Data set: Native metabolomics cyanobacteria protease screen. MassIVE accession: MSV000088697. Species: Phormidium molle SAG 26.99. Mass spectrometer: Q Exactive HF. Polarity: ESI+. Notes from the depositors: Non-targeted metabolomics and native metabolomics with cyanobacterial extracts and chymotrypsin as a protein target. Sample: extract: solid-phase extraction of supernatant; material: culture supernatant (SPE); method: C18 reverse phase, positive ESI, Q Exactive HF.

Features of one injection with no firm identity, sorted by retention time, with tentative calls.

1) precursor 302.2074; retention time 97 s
MAIN PEAKS (>10%):
86.0969 [C5H12N+], 72.0814 [C4H10N+], 185.1647 [C10H21N2O+], 189.1227
OTHER PEAKS (<10%):
102.0916 [C5H12NO+], 213.1597 [C11H21N2O2+], 70.0659 [C4H8N+], 199.1813 [C11H23N2O+], 278.9345, 120.9259
Result: Tentatively Ile-Val-Ala, CCC(C)C(N)C(=O)NC(C(=O)NC(C)C(=O)O)C(C)C or a related isomer (C14H27N3O4, [M+H]+). Class: Polypeptides. Confidence 0.51.
Chance of each structure for C14H27N3O4 [M+H]+: 0.24 Ile-Val-Ala, CCC(C)C(N)C(=O)NC(C(=O)NC(C)C(=O)O)C(C)C; 0.04 Val-Ile-Ala, CCC(C)C(NC(=O)C(N)C(C)C)C(=O)NC(C)C(=O)O; 0.03 Leu-Val-Ala, CC(C)CC(N)C(=O)NC(C(=O)NC(C)C(=O)O)C(C)C; 0.69 other

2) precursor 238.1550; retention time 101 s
MAIN PEAKS (>10%):
100.0760 [C5H10NO+], 238.1548 [C12H20N3O2+ (precursor)], 82.0657 [C5H8N+]
OTHER PEAKS (<10%):
72.0450 [C3H6NO+], 179.1180 [C10H15N2O+], 114.0915 [C6H12NO+], 224.1933, 72.0814, 74.9845, 172.9927
Result: Ion C12H20N3O2+, likely [M+H]+ of C12H19N3O2; structure open. Confidence 0.86.

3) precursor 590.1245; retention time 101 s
MAIN PEAKS (>10%):
152.0566, 216.8858, 97.0287 [C5H5O2+]
OTHER PEAKS (<10%):
303.3444, 227.0652, 303.3130, 136.0630, 67.0050, 270.7799, 113.0342, 133.0726, 120.8731
Result: Ion C19H25N7O13P+, likely [M+H]+ of C19H24N7O13P; structure open. Confidence 0.86.
Chance of each structure for C19H24N7O13P [M+H]+: 0.12 Nc1nc2c(ncn2C2OC(CO)C(OP(=O)(O)OCC3OC(n4ccc(=O)[nH]c4=O)C(O)C3O)C2O)c(=O)[nH]1; 0.10 N=c1nc(O)c2ncn(C3OC(COP(=O)(O)OC4C(O)C(CO)OC4n4ccc(O)nc4=O)C(O)C3O)c2[nH]1; 0.04 Nc1nc2c(ncn2C2OC(COP(=O)(O)OC3C(CO)OC(n4ccc(=O)[nH]c4=O)C3O)C(O)C2O)c(=O)[nH]1; 0.74 other

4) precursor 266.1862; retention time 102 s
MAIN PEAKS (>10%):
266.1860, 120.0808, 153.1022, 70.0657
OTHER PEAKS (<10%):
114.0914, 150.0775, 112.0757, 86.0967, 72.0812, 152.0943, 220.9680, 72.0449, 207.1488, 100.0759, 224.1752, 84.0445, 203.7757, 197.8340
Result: Precursor loses C2H2O to 224.1752. Candidate ion formulas, none certain: C14H24N3O2+ 0.79. If right, neutral C14H23N3O2, [M+H]+. If C14H24N3O2+: assigned ions: 207.1488 C12H19N2O+, 153.1022 C8H13N2O+, 120.0808 C8H10N+, 114.0914 C6H12NO+, 112.0757 C6H10NO+, 100.0759 C5H10NO+, 86.0967 C5H12N+, 84.0445 C4H6NO+, 72.0812 C4H10N+, 72.0449 C3H6NO+, 70.0657 C4H8N+.

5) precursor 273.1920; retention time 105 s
MAIN PEAKS (>10%):
214.1548 [C10H20N3O2+], 155.1178 [C8H15N2O+], 100.0761 [C5H10NO+], 230.1856, 172.1455 [C8H18N3O+]
OTHER PEAKS (<10%):
114.0915 [C6H12NO+], 86.0969 [C5H12N+], 129.1020 [C6H13N2O+], 256.1656 [C12H22N3O3+], 113.0709, 224.1993, 218.8680, 72.0811, 111.0630
Result: Best ion formula, uncertain: C12H25N4O3+. Confidence 0.79.

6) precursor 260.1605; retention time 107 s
MAIN PEAKS (>10%):
86.0606 [C4H8NO+], 114.0552 [C5H8NO2+], 147.1130 [C6H15N2O2+], 133.0974 [C5H13N2O2+], 70.0659 [C4H8N+], 100.0760 [C5H10NO+]
OTHER PEAKS (<10%):
72.0449 [C3H6NO+], 187.1442 [C9H19N2O2+], 130.0860 [C6H12NO2+], 114.0913 [C6H12NO+], 128.0709 [C6H10NO2+], 73.0765 [C3H9N2+], 87.0442 [C4H7O2+], 56.0502 [C3H6N+], 116.0707 [C5H10NO2+], 88.0763 [C4H10NO+], 224.2046, 72.0814 [C4H10N+]
Result: Ion C11H22N3O4+, likely [M+H]+ of C11H21N3O4; structure open. Class: Carboxylic acids and derivatives. Confidence 0.84.
Chance of each structure for C11H21N3O4 [M+H]+: 0.17 Hydroxyprolyl-Lysine, NCCCCC(NC(=O)C1CC(O)CN1)C(=O)O; 0.83 other

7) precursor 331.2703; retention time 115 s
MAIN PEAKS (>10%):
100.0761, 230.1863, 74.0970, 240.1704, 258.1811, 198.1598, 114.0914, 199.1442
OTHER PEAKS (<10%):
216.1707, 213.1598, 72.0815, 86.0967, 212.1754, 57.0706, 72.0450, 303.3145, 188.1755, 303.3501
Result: Small ions: 114.0914 C6H12NO+, 100.0761 C5H10NO+, 74.0970 C4H12N+. Candidate ion formulas, none certain: C16H35N4O3+ 0.39.

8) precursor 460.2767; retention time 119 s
MAIN PEAKS (>10%):
72.0814 [C4H10N+], 86.0969 [C5H12N+], 242.1504 [C11H20N3O3+], 143.0816 [C6H11N2O2+], 197.1284 [C10H17N2O2+], 115.0868 [C5H11N2O+]
OTHER PEAKS (<10%):
219.1335, 185.1648 [C10H21N2O+], 66.9813, 64.9564
Result: Best ion formula, uncertain: C20H38N5O7+. The call may need more than this one scan. Confidence 0.62.

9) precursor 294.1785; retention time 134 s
MAIN PEAKS (>10%):
136.0757 [C8H10NO+], 161.1073 [C10H13N2+], 86.0969 [C5H12N+], 225.0436, 224.1979, 91.0581
OTHER PEAKS (<10%):
132.1016 [C6H14NO2+], 120.9903 [C4H2NaO3+]
Result: [M+Na]+ of C13H25N3O3; best candidate, uncertain: N-[4-[3-acetamidopropyl(acetyl)amino]butyl]acetamide, CC(=O)NCCCCN(CCCNC(C)=O)C(C)=O. Class: Carboxylic acids and derivatives. Another ion of the same compound would help confirm this. Confidence 0.51.

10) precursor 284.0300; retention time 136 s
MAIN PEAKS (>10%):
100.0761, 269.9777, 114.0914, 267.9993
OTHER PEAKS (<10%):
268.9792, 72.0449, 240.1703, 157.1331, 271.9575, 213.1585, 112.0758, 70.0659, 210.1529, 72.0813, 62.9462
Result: Small ions: 72.0449 C3H6NO+.

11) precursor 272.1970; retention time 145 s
MAIN PEAKS (>10%):
100.0761 [C5H10NO+], 212.1758 [C11H22N3O+], 230.1867 [C11H24N3O2+], 114.0915 [C6H12NO+], 171.1494 [C9H19N2O+], 213.1596 [C11H21N2O2+]
OTHER PEAKS (<10%):
99.0921 [C5H11N2+], 72.0449 [C3H6NO+], 72.0812 [C4H10N+], 272.1962 [C13H26N3O3+ (precursor)], 143.1174, 212.1543, 224.2003
Result: [M+H]+ of C13H25N3O3; best candidate, uncertain: N-[4-[3-acetamidopropyl(acetyl)amino]butyl]acetamide, CC(=O)NCCCCN(CCCNC(C)=O)C(C)=O. Class: Carboxylic acids and derivatives. Confidence 0.55.
Chance of each structure for C13H25N3O3 [M+H]+: 0.55 N-[4-[3-acetamidopropyl(acetyl)amino]butyl]acetamide, CC(=O)NCCCCN(CCCNC(C)=O)C(C)=O; 0.45 other

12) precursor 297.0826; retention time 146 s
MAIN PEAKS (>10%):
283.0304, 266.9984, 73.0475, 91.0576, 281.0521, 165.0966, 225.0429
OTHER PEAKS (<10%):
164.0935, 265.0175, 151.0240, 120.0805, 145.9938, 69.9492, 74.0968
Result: Probably not a sample metabolite as such: iron adduct ion, FeC10H25O4S+. Confidence 0.68.

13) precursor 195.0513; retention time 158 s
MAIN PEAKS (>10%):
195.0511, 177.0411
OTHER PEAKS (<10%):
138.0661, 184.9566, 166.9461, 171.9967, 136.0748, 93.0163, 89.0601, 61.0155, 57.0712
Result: Precursor loses H2O to 177.0411. Small ions: 89.0601 C4H9O2+. Commonly read as 89.0601 (polyethylene glycol unit), though other structures fit.

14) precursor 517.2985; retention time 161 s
MAIN PEAKS (>10%):
86.0970 [C5H12N+], 228.1344 [C10H18N3O3+], 299.1707 [C12H27O8+], 221.2362, 183.1124, 157.1330, 186.0873 [C7H12N3O3+]
OTHER PEAKS (<10%):
211.1071, 158.0927 [C6H12N3O2+], 79.9268, 196.1007, 470.9242, 182.8978, 60.9414
Result: Tentatively CCC(C)C(NC(=O)C(N)CC(C)C)C(=O)NC(CC(N)=O)C(=O)NC(C)C(=O)NC(CO)C(=O)O or a related isomer (C22H40N6O8, [M+H]+). Class: Carboxylic acids and derivatives. Confidence 0.51.

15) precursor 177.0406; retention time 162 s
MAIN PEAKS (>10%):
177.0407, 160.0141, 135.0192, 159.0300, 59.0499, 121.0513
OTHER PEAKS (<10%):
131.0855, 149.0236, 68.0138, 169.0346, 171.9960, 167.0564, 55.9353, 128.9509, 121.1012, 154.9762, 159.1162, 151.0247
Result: Precursor loses NH3 to 160.0141, H2O to 159.0300. Candidate ion formulas, none certain: C7H5N4O2+ 0.85. If right, neutral C7H4N4O2, [M+H]+. If C7H5N4O2+: fragment formulas: 151.0247 C5H3N4O2+, 121.0513 C5H5N4+, 68.0138 C3H2NO+.

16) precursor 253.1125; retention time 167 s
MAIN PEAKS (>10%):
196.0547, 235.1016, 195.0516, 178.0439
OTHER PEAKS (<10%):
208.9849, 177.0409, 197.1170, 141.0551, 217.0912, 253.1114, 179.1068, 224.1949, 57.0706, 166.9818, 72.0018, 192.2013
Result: Precursor loses H2O to 235.1016.

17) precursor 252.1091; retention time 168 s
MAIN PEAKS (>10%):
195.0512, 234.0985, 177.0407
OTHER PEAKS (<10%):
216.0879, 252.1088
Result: Precursor loses H2O to 234.0985.

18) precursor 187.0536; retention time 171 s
MAIN PEAKS (>10%):
156.0114 [C6H6NO2S+], 169.0429 [C7H9N2OS+], 174.0221, 72.9378, 90.9482, 113.9639 [C3NO2S+], 131.9744, 55.9351, 151.0326 [C7H7N2S+], 181.9874, 88.0219 [C3H6NS+]
OTHER PEAKS (<10%):
130.9818, 187.0536 [C7H11N2O2S+ (precursor)], 108.9586, 71.9298, 163.9769, 129.9957 [C4H4NO2S+], 128.9507
Result: Best ion formula, uncertain: C7H11N2O2S+. The call may need more than this one scan. Confidence 0.84.
Chance of each structure for C7H10N2O2S [M+H]+: 0.34 2-(1-hydroxyethyl)-N-methyl-1,3-thiazole-4-carboxamide, CNC(=O)c1csc(C(C)O)n1; 0.66 other

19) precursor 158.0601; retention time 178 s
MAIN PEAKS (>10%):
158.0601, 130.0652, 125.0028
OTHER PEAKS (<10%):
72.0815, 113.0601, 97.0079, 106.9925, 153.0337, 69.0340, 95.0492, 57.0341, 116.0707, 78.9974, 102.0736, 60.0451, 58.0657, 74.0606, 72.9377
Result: Best ion formula, uncertain: C10H8NO+. The call may need more than this one scan.

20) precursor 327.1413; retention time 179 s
MAIN PEAKS (>10%):
327.1408 [C14H24NaO7+ (precursor)], 181.0833 [C8H14NaO3+], 169.0472 [C6H10NaO4+], 217.9953
OTHER PEAKS (<10%):
217.9695, 136.0748, 177.0231, 98.8530
Result: Best ion formula, uncertain: C14H24NaO7+. Confidence 0.50.

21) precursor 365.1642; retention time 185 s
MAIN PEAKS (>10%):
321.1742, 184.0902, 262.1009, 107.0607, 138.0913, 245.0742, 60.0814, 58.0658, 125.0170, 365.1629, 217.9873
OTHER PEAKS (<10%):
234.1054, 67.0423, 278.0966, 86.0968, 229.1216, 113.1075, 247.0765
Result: Precursor loses CO2 to 321.1742. Small ions: 138.0913 C8H12NO+, 107.0607 C6H7N2+, 86.0968 C5H12N+.

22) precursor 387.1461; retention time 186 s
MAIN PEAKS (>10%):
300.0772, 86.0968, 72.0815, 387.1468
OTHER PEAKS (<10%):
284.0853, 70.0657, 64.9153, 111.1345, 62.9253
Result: Small ions: 86.0968 C5H12N+, 70.0657 C4H8N+. Commonly read as 86.0968 (leucine or isoleucine immonium), though other structures fit.

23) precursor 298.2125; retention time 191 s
MAIN PEAKS (>10%):
100.0761 [C5H10NO+], 298.2124 [C15H28N3O3+ (precursor)], 240.1708 [C12H22N3O2+], 114.0917 [C6H12NO+]
OTHER PEAKS (<10%):
213.1595 [C11H21N2O2+], 284.0313, 72.0449 [C3H6NO+], 198.1600 [C10H20N3O+], 199.1435, 157.1334 [C8H17N2O+], 256.2021, 84.0813, 72.0813, 238.1914, 70.0660, 86.0970, 58.0658, 98.0969
Result: Ion C15H28N3O3+, likely [M+H]+ of C15H27N3O3; structure open. Confidence 0.83.

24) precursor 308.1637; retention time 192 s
MAIN PEAKS (>10%):
100.0760 [C5H10NO+], 266.1530 [C10H24N3O3S+], 72.0814 [C4H10N+], 114.0916 [C6H12NO+], 308.1636 [C12H26N3O4S+ (precursor)]
OTHER PEAKS (<10%):
248.1427 [C10H22N3O2S+], 179.0848 [C6H15N2O2S+], 249.1266 [C10H21N2O3S+], 72.0450 [C3H6NO+], 207.1158 [C8H19N2O2S+], 58.0658, 153.0693, 165.0692
Result: Ion C12H26N3O4S+, likely [M+H]+ of C12H25N3O4S; structure open. Class: Carboxylic acids and derivatives. Confidence 0.84.
Chance of each structure for C12H25N3O4S [M+H]+: 0.12 CC(=O)NCCCCN(CCCNC(C)=O)S(C)(=O)=O (in silico); 0.88 other

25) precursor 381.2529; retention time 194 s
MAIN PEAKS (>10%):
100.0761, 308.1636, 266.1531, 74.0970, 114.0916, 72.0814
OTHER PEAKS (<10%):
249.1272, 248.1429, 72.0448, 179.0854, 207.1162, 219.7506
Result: Small ions: 114.0916 C6H12NO+, 100.0761 C5H10NO+, 74.0970 C4H12N+, 72.0814 C4H10N+.
